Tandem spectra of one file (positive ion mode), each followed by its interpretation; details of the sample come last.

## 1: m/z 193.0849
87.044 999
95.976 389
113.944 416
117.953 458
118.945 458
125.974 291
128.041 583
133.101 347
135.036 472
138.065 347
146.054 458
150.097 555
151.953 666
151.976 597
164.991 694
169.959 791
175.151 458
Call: Best ion formula, uncertain: C11H13O3+. This scan alone may not settle the call. Elutes at 56 s.

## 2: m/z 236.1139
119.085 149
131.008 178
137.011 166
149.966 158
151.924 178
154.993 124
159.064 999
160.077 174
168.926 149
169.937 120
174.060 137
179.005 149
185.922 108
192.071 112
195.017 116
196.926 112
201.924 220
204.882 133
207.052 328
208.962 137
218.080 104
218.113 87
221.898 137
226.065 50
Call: Best ion formula, uncertain: C9H18NO6+. This scan alone may not settle the call. Some main peaks are unassigned, so the spectrum may be mixed. Elutes at 64 s.

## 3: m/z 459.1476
89.060 196 C4H9O2+
103.075 76 C5H11O2+
133.088 138
136.046 76
143.083 53
149.046 71
156.036 60
159.067 53
177.112 62 C8H17O4+
179.980 56
181.046 76
182.047 73
183.115 78
194.976 78 C2H4NaO9+
198.193 51
200.100 125
208.987 49
223.029 51
239.090 380 C10H16NaO5+
240.090 76
241.070 999
242.054 80
242.080 60
243.072 194 C7H15O9+
276.916 76
278.983 47
349.234 73
356.198 85
362.916 73
381.001 71
397.409 73
406.863 58
410.969 80
412.837 125
415.262 58
453.042 93
Call: Best ion formula, uncertain: C18H28NaO12+. Elutes at 80 s.

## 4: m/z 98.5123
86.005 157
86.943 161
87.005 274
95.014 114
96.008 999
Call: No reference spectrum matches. Formula: undetermined. Elutes at 136 s.

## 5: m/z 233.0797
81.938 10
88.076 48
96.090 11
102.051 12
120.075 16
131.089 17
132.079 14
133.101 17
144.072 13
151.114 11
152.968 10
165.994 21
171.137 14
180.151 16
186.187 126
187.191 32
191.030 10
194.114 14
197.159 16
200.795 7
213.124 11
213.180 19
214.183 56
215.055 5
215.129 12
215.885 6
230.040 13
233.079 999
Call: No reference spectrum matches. Formula: undetermined. By mass alone: 133.101 C10H13+, 88.076 C4H10NO+. Elutes at 151 s.

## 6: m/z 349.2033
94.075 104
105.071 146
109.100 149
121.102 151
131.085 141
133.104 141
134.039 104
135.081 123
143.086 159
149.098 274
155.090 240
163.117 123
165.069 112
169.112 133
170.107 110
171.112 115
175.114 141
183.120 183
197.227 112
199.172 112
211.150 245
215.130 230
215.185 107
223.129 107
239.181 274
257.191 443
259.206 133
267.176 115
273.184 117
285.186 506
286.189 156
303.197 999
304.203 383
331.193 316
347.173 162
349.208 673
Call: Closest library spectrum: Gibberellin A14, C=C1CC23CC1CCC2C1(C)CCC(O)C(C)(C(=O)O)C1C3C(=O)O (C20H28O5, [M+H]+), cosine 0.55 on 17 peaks; too weak to name it. Candidate ion formulas, none certain: C20H29O5+ (score 0.68, explains 62%). The first would be C20H28O5 as [M+H]+. Under C20H29O5+: peaks explained: 331.193 C20H27O4+, 303.197 C19H27O3+, 285.186 C19H25O2+, 273.184 C18H25O2+, 267.176 C19H23O+, 259.206 C18H27O+, 257.191 C18H25O+, 239.181 C18H23+, 215.130 C11H19O4+, 211.150 C16H19+, 165.069 C13H9+, 143.086 C11H11+, 135.081 C9H11O+, 121.102 C9H13+, 105.071 C8H9+. Losses from the precursor: H2O to 331.193, CH2O2 + H2O to 285.186. Elutes at 171 s.

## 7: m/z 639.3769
131.084 63
133.087 167
177.112 71
180.105 80
193.112 52
198.113 68 C10H16NO3+
199.133 54 C11H19O3+
211.123 159 C14H15N2+
212.133 105 C14H16N2+•
213.143 70
219.130 61
271.152 86 C9H23N2O7+
272.121 61
283.144 89 C17H19N2O2+
285.161 245 C17H21N2O2+
301.155 137 C17H21N2O3+
311.158 95 C10H23N4O7+
329.150 65 C18H21N2O4+
331.168 73
343.166 208 C19H23N2O4+
344.174 583
345.174 69
366.184 71
367.177 83
370.202 63 C22H28NO4+
451.232 99
467.248 69 C22H35N4O7+ loss of C13H16
468.247 898 C26H34N3O5+ loss of C9H17NO2
469.260 218 C28H37O6+ loss of C7H14N4O
494.274 53
593.331 999 C33H45N4O6+ loss of C2H6O
594.338 409 C33H46N4O6+•
637.317 64
637.352 62
637.405 72
639.373 233 C35H51N4O7+ precursor
Call: Ion C35H51N4O7+, likely [M+H]+ of C35H50N4O7; structure open. Class: Tetrapyrroles and derivatives. Elutes at 180 s.

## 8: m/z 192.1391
119.006 40
119.050 427 C8H7O+ loss of C4H11N
123.966 67
136.931 26
146.980 27
149.012 46
159.036 27
167.974 56
170.977 29
174.089 41
192.139 999 C12H18NO+ precursor
Call: Best ion formula, uncertain: C12H18NO+. Elutes at 180 s.

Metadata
Sample origin: Homo sapiens
Instrument: maXis
Sample metadata: extract: 90% ethanol; material: feces (swab extract); method: RP C18 LC-MS/MS positive, maXis qTOF
Title: AMG 500 antibiotics 09222016
Accession: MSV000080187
